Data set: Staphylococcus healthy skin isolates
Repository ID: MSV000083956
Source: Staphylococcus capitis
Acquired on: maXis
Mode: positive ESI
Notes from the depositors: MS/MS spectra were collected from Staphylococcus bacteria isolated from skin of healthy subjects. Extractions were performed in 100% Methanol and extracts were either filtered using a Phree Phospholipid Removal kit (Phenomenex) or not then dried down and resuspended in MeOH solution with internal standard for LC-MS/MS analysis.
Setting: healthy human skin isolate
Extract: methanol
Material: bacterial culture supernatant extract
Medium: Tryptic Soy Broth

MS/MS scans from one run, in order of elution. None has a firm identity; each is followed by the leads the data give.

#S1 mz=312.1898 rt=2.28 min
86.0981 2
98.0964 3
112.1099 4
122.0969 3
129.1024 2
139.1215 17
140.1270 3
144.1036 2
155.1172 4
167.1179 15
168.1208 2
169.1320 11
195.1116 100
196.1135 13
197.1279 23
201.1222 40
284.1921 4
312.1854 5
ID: Ranked ion formulas (unconfirmed): C15H26N3O4+ 0.30.

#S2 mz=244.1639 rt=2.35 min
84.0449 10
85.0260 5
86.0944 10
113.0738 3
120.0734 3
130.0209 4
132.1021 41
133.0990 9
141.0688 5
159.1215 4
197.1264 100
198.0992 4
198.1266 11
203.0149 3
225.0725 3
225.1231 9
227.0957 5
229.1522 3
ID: Low-mass fragments fit 84.0449 C4H6NO+. Ranked ion formulas (unconfirmed): C11H22N3O3+ 0.16.

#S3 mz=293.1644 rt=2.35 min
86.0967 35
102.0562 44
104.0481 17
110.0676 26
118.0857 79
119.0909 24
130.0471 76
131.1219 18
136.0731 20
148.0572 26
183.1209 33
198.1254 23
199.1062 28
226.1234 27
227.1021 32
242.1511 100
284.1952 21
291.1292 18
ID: Low-mass fragments fit 118.0857 C5H12NO2+, 102.0562 C4H8NO2+, 86.0967 C5H12N+. Often a marker: 86.0967 (leucine or isoleucine immonium); isomers are possible.

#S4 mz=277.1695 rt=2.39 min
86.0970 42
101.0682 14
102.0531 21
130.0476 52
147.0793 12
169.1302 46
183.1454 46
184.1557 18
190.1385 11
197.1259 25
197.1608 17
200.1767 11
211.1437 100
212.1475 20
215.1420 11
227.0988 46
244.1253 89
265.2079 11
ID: Low-mass fragments fit 102.0531 C4H8NO2+, 86.0970 C5H12N+. Often a marker: 86.0970 (leucine or isoleucine immonium); isomers are possible.

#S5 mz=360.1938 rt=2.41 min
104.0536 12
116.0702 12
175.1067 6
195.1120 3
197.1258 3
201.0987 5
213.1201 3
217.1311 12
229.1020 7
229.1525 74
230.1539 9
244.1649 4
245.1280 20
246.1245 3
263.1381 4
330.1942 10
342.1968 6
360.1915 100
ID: Tentatively Pro-Phe-Pro, O=C(NC(Cc1ccccc1)C(=O)N1CCCC1C(=O)O)C1CCCN1 or a related isomer (C19H25N3O4, [M+H]+). This scan alone may not settle the call.
Assigned peaks: m/z 116.0702 C5H10NO2+ | m/z 175.1067 C7H15N2O3+ | m/z 195.1120 C10H15N2O2+ | m/z 197.1258 C10H17N2O2+ | m/z 229.1020 C18H13+ | m/z 229.1525 C11H21N2O3+ | m/z 244.1649 C11H22N3O3+ | m/z 245.1280 C14H17N2O2+ | m/z 263.1381 C14H19N2O3+ | m/z 360.1915 C19H26N3O4+ precursor
Structure candidates for C19H25N3O4 [M+H]+, most likely first: Pro-Phe-Pro, O=C(NC(Cc1ccccc1)C(=O)N1CCCC1C(=O)O)C1CCCN1 59% | Phe-Pro-Pro, NC(Cc1ccccc1)C(=O)N1CCCC1C(=O)N1CCCC1C(=O)O 6% | none of these 35%

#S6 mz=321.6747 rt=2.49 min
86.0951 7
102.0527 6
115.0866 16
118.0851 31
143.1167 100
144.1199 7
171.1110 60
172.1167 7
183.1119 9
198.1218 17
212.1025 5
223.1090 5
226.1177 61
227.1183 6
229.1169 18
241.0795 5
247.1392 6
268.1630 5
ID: Low-mass fragments fit 118.0851 C5H12NO2+, 115.0866 C5H11N2O+, 86.0951 C5H12N+.

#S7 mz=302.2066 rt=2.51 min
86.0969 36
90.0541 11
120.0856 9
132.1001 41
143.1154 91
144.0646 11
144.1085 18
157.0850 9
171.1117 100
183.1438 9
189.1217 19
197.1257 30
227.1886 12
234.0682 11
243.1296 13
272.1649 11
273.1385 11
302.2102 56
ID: Likely formula C14H27N3O4 ([M+H]+, ion C14H28N3O4+). This scan alone may not settle the call.
Assigned peaks: m/z 86.0969 C5H12N+ | m/z 90.0541 C3H8NO2+ | m/z 132.1001 C6H14NO2+ | m/z 144.0646 C6H10NO3+ | m/z 157.0850 C8H13O3+ | m/z 171.1117 C8H15N2O2+ | m/z 189.1217 C8H17N2O3+ | m/z 302.2102 C14H28N3O4+ precursor
Structure candidates for C14H27N3O4 [M+H]+, most likely first: Gly-Leu-Ile, CCC(C)C(NC(=O)C(CC(C)C)NC(=O)CN)C(=O)O 6% | Gly-Leu-Leu, CC(C)CC(NC(=O)C(CC(C)C)NC(=O)CN)C(=O)O 5% | CC(C)CC(N)C(=O)NCC(=O)NC(CC(C)C)C(=O)O 4% | Gly-Ile-Leu, CCC(C)C(NC(=O)CN)C(=O)NC(CC(C)C)C(=O)O 4% | Gly-Ile-Ile, CCC(C)C(NC(=O)C(NC(=O)CN)C(C)CC)C(=O)O 4% | none of these 77%

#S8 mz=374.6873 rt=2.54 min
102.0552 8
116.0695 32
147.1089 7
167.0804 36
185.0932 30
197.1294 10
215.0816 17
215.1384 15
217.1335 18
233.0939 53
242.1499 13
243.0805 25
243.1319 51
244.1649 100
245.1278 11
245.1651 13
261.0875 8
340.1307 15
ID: Low-mass fragments fit 116.0695 C5H10NO2+, 102.0552 C4H8NO2+.
